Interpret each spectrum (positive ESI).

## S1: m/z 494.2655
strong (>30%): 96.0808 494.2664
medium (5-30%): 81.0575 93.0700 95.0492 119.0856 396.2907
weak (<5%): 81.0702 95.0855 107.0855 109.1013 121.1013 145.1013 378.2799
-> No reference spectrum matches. Tentative formulas, best first: C26H41NO6P+, score 0.51; C28H36N3O5+, score 0.21. Top candidate: [M+H]+ of C26H40NO6P. Assuming C26H41NO6P+: fragment formulas: 396.2907 C26H38NO2+, 145.1013 C11H13+, 121.1013 C9H13+, 119.0856 C9H11+, 109.1013 C8H13+, 107.0855 C8H11+, 96.0808 C6H10N+, 95.0855 C7H11+, 95.0492 C6H7O+, 93.0700 C7H9+, 81.0702 C6H9+. Retention time: 472 s.

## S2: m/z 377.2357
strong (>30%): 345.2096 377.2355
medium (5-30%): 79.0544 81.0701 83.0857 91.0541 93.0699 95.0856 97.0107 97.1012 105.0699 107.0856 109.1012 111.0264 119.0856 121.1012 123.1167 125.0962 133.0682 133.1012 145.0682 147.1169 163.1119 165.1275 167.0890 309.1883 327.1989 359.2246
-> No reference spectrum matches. Tentative formulas, best first: C19H37O5S+, score 0.67. Top candidate: [M+H]+ of C19H36O5S. Assuming C19H37O5S+: fragment formulas: 359.2246 C19H35O4S+, 345.2096 C18H33O4S+, 327.1989 C18H31O3S+, 309.1883 C18H29O2S+, 167.0890 C10H15S+, 165.1275 C11H17O+, 163.1119 C11H15O+, 147.1169 C11H15+, 145.0682 C7H13OS+, 133.1012 C10H13+, 133.0682 C6H13OS+, 125.0962 C8H13O+, 123.1167 C9H15+, 121.1012 C9H13+, 119.0856 C9H11+, 111.0264 C6H7S+, 109.1012 C8H13+, 107.0856 C8H11+, 105.0699 C8H9+, 97.1012 C7H13+, 97.0107 C5H5S+, 95.0856 C7H11+, 93.0699 C7H9+, 91.0541 C7H7+, 83.0857 C6H11+, 81.0701 C6H9+, 79.0544 C6H7+. Mass differences fit H2O to 359.2246, CH4O to 345.2096. Retention time: 510 s.

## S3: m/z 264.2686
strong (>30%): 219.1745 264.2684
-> Ion formula C18H34N+; adduct and structure open. This scan alone may not settle the call. Retention time: 468 s.

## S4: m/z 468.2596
strong (>30%): 135.1016 [C6H15O3+]
medium (5-30%): 89.0598 [C4H9O2+] 117.0910 [C6H13O2+] 197.0962 [C14H13O+] 237.0913 [C16H13O2+] 253.1226 [C17H17O2+] 263.1068 281.1175 299.1281 361.1645
weak (<5%): 433.2283
-> C24H38NO8+; most likely C24H34O8 as [M+NH4]+. No structure assigned. This scan alone may not settle the call. Confidence 0.91. Retention time: 487 s.

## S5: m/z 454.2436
strong (>30%): 135.1016 [C6H15O3+]
medium (5-30%): 81.0701 [C6H9+] 89.0598 [C4H9O2+] 95.0855 [C7H11+] 100.0758 105.0701 [C8H9+] 107.0855 [C8H11+] 109.1012 [C8H13+] 117.0911 [C6H13O2+] 121.1013 [C9H13+] 133.1014 [C10H13+] 223.0756 [C15H11O2+] 239.1077 [C16H15O2+] 249.0908 [C17H13O2+] 267.1017 285.1131 347.1482 373.2016 [C22H29O5+ (loss of CH7NO3)] 401.1923 419.2068 [C23H31O7+ (loss of H2O + NH3)]
weak (<5%): 119.0855 [C9H11+] 135.0811 [C9H11O+] 175.1120 [C12H15O+] 233.1541 [C15H21O2+] 355.1906 [C22H27O4+ (loss of CH9NO4)]
-> Tentative composition C23H36NO8+. Confidence 0.52. Retention time: 482 s.

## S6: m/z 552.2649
strong (>30%): 87.0441 [C4H7O2+] 155.0703 [C8H11O3+] 259.1177 [C12H19O6+]
medium (5-30%): 105.0547 [C4H9O3+] 173.0809 [C8H13O4+] 191.0914 [C8H15O5+] 241.1071 [C12H17O5+] 277.1282 [C12H21O7+] 345.1544 [C16H25O8+] 363.1649 [C16H27O9+]
-> [M+NH4]+ of C24H38O13, probably CC(O)CC(=O)OC(C)CC(=O)OC(C)CC(=O)OC(C)CC(=O)OC(C)CC(=O)OC(C)CC(=O)O. Confidence 0.76. Retention time: 492 s.
Possible structures for C24H38O13 [M+NH4]+ (probability): CC(O)CC(=O)OC(C)CC(=O)OC(C)CC(=O)OC(C)CC(=O)OC(C)CC(=O)OC(C)CC(=O)O, p=0.76; other, p=0.24

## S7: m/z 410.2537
strong (>30%): 279.0866 359.0287
medium (5-30%): 81.0700 [C6H9+] 91.0582 95.0856 [C7H11+] 97.0648 [C6H9O+] 107.0854 [C8H11+] 109.0648 [C7H9O+] 109.1012 [C8H13+] 115.0755 [C6H11O2+] 121.1014 [C9H13+] 125.0964 [C8H13O+] 129.0701 [C10H9+] 133.1014 [C10H13+] 149.0234 [C8H5O3+] 149.0961 [C10H13O+] 157.1010 [C12H13+] 157.1222 [C9H17O2+] 285.0096 329.1748 [C20H25O4+ (loss of C2H11NO2)] 329.2114 [C21H29O3+ (loss of CH7NO3)] 347.1856 [C20H27O5+ (loss of C2H9NO)] 357.0495 357.1688 357.2064 [C22H29O4+ (loss of 2 H2O + NH3)] 375.1797 375.2175 [C22H31O5+ (loss of H2O + NH3)] 393.1875
-> C22H36NO6+; most likely C22H32O6 as [M+NH4]+. No structure assigned. Confidence 0.93. Retention time: 513 s.

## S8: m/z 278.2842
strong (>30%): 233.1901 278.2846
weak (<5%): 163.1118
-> Tentative composition C19H36N+. Retention time: 497 s.

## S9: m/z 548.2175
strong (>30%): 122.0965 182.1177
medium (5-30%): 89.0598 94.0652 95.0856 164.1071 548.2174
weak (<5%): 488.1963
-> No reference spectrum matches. Tentative formulas, best first: C20H38NO16+, score 0.46; C24H40NO9P2+, score 0.43. Small ions: 164.1071 C10H14NO+, 122.0965 C8H12N+, 95.0856 C7H11+, 94.0652 C6H8N+, 89.0598 C4H9O2+. Retention time: 463 s.

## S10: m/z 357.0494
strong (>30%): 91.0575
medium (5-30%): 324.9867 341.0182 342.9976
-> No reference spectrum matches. Tentative formulas, best first: C15H18ClN2O2S2+, score 0.14. Retention time: 485 s.

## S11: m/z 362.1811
strong (>30%): 155.0704 [C8H11O3+]
medium (5-30%): 87.0442 [C4H7O2+] 120.0557 143.0704 [C7H11O3+] 173.0813 [C8H13O4+] 241.1071 [C12H17O5+] 259.1178 [C12H19O6+] 262.1189 345.1547 [C16H25O8+ (loss of NH3)]
-> Tentatively CC1CC(=O)OC(C)CC(=O)OC(C)CC(=O)OC(C)CC(=O)O1 (C16H24O8, [M+NH4]+). Confidence 0.51. Retention time: 497 s.
Possible structures for C16H24O8 [M+NH4]+ (probability): CC1CC(=O)OC(C)CC(=O)OC(C)CC(=O)OC(C)CC(=O)O1, p=0.51; other, p=0.49

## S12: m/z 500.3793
strong (>30%): 117.0910 [C6H13O2+] 175.1330 [C9H19O3+]
medium (5-30%): 115.0754 [C6H11O2+] 233.1749 [C12H25O4+] 483.3535 [C24H51O9+ (loss of NH3)]
weak (<5%): 99.0804 [C6H11O+]
-> [M+NH4]+ of C24H50O9, probably PPG (8), CC(O)COC(C)COC(C)COC(C)COC(C)COC(C)COC(C)COC(C)CO. Confidence 0.77. Retention time: 475 s.
Possible structures for C24H50O9 [M+NH4]+ (probability): PPG (8), CC(O)COC(C)COC(C)COC(C)COC(C)COC(C)COC(C)COC(C)CO, p=0.77; OCCCOCCCOCCCOCCCOCCCOCCCOCCCOCCCO, p=0.05; CC(O)COC(C)COC(C)COC(C)COCC(C)OCC(C)OCC(C)OCC(C)O, p=0.04; other, p=0.14

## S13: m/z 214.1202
strong (>30%): 214.1202 [C12H17NNaO+ (precursor)]
medium (5-30%): 81.0699 [C6H9+] 83.0856 [C6H11+] 95.0855 [C7H11+] 100.1121 [C6H14N+] 109.1011 [C8H13+] 121.1015 [C9H13+ (loss of C3H4NNaO)] 161.1325 [C12H17+ (loss of NNaO)] 179.1431
weak (<5%): 85.0649 [C5H9O+] 93.0703 [C7H9+] 94.0733 95.0494 [C6H7O+] 97.0652 [C6H9O+] 105.0701 [C8H9+] 107.0858 [C8H11+] 108.0888 119.0856 [C9H11+ (loss of C3H6NNaO)] 126.0552 128.0707 133.1012 [C10H13+ (loss of C2H4NNaO)] 136.1205 169.1706 171.1039 179.1073 185.1205 197.1176 [C12H16NNa+•] 197.1540
-> Tentative composition C12H17NNaO+. This scan alone may not settle the call. Confidence 0.79. Retention time: 477 s.

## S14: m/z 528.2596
strong (>30%): 223.0755 [C15H11O2+]
medium (5-30%): 129.0698 [C10H9+] 143.0857 [C11H11+] 159.0806 [C11H11O+] 171.0804 [C12H11O+] 171.1168 [C13H15+] 179.0856 [C14H11+] 195.0805 [C14H11O+] 197.0961 [C14H13O+] 225.0912 [C15H13O2+] 253.1225 [C17H17O2+] 263.1068 [C18H15O2+] 393.1853 [C28H25O2+] 403.1694 411.1954 [C28H27O3+] 421.1800 439.1906 [C29H27O4+ (loss of H11NO4)] 457.2013 [C29H29O5+ (loss of H9NO3)] 475.2108 [C29H31O6+ (loss of 2 H2O + NH3)]
weak (<5%): 131.0856 [C10H11+] 169.1011 [C13H13+] 243.1015 [C15H15O3+] 245.1174 [C15H17O3+]
-> C29H38NO8+; most likely C29H34O8 as [M+NH4]+. No structure assigned. Confidence 0.72. Retention time: 489 s.

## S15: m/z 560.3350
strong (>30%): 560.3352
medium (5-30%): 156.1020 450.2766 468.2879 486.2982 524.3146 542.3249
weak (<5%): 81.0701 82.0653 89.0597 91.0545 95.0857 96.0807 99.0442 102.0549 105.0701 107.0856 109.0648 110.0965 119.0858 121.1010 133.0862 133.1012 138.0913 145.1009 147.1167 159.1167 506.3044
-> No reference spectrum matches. Tentative formulas, best first: C28H51NO8P+, score 0.86; C33H47NNaO5+, score 0.10. Top candidate: [M+H]+ of C28H50NO8P. Assuming C28H51NO8P+: main product ions: 542.3249 C28H49NO7P+, 524.3146 C28H47NO6P+, 506.3044 C28H45NO5P+, 486.2982 C25H45NO6P+, 468.2879 C25H43NO5P+, 450.2766 C25H41NO4P+, 159.1167 C12H15+, 156.1020 C8H14NO2+, 147.1167 C11H15+, 145.1009 C11H13+, 138.0913 C8H12NO+, 133.1012 C10H13+, 121.1010 C9H13+, 119.0858 C9H11+, 110.0965 C7H12N+, 109.0648 C7H9O+, 107.0856 C8H11+, 105.0701 C8H9+, 102.0549 C4H8NO2+, 99.0442 C5H7O2+, 96.0807 C6H10N+, 95.0857 C7H11+, 91.0545 C7H7+, 82.0653 C5H8N+, 81.0701 C6H9+. Mass differences fit H2O to 542.3249, 2 H2O to 524.3146, 3 H2O to 506.3044. Retention time: 461 s.

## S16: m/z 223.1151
strong (>30%): 149.0234 163.0576 [C10H11S+ (loss of C3H8O)] 172.1247 [C13H16+•] 177.0733 [C11H13S+ (loss of C2H6O)] 223.1148 [C13H19OS+ (precursor)]
medium (5-30%): 107.0856 [C8H11+] 109.1012 [C8H13+] 121.1012 [C9H13+] 149.0413 [C9H9S+ (loss of C4H10O)] 151.0576 [C9H11S+ (loss of C4H8O)] 157.1012 [C12H13+ (loss of CH6OS)] 162.0497 163.1116 [C11H15O+ (loss of C2H4S)] 167.0703 176.0654 [C11H12S+•] 177.1269 [C12H17O+ (loss of CH2S)] 205.1044 [C13H17S+ (loss of H2O)]
weak (<5%): 95.0856 [C7H11+] 119.0856 [C9H11+] 135.1167 [C10H15+ (loss of C3H4OS)] 145.1009 [C11H13+ (loss of C2H6OS)] 148.0341 159.1168 [C12H15+ (loss of CH4OS)] 205.1225 206.1122
-> C13H19OS+; most likely C13H18OS as [M+H]+. No structure assigned. Confidence 0.88. Retention time: 480 s.

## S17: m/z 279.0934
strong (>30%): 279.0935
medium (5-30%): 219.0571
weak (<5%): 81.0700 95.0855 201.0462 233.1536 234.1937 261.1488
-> Tentative composition C18H16OP+. Retention time: 509 s.

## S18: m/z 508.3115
strong (>30%): 111.0441 [C6H7O2+] 129.0546 [C6H9O3+] 147.0652 [C6H11O4+] 201.1121 [C10H17O4+ (piece *C(=O)CCCCC(=O)OCCCCO)]
medium (5-30%): 83.0493 [C5H7O+] 101.0597 [C5H9O2+] 183.1016 [C10H15O3+] 329.1596 401.2172
-> [M+NH4]+ of C24H42O10, probably O=C(CCCCC(=O)OCCCCOC(=O)CCCCC(=O)OCCCCO)OCCCCO. Confidence 0.78. Retention time: 492 s.
Possible structures for C24H42O10 [M+NH4]+ (probability): O=C(CCCCC(=O)OCCCCOC(=O)CCCCC(=O)OCCCCO)OCCCCO, p=0.78; other, p=0.22

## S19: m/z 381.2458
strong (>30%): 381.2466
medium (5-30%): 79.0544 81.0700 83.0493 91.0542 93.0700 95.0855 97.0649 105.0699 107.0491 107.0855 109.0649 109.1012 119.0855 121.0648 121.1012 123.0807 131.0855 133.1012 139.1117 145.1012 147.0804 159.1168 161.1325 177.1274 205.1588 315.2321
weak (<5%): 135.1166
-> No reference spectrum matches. Tentative formulas, best first: C22H37O3S+, score 0.55. Assuming C22H37O3S+: peaks explained: 315.2321 C21H31O2+, 205.1588 C14H21O+, 177.1274 C12H17O+, 161.1325 C12H17+, 159.1168 C12H15+, 147.0804 C10H11O+, 145.1012 C11H13+, 139.1117 C9H15O+, 135.1166 C10H15+, 133.1012 C10H13+, 131.0855 C10H11+, 123.0807 C8H11O+, 121.1012 C9H13+, 121.0648 C8H9O+, 119.0855 C9H11+, 109.1012 C8H13+, 109.0649 C7H9O+, 107.0855 C8H11+, 107.0491 C7H7O+, 105.0699 C8H9+, 97.0649 C6H9O+, 95.0855 C7H11+, 93.0700 C7H9+, 91.0542 C7H7+, 83.0493 C5H7O+, 81.0700 C6H9+, 79.0544 C6H7+. Retention time: 478 s.

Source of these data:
Source given for the study: environmental samples
Acquired on: Q Exactive
Study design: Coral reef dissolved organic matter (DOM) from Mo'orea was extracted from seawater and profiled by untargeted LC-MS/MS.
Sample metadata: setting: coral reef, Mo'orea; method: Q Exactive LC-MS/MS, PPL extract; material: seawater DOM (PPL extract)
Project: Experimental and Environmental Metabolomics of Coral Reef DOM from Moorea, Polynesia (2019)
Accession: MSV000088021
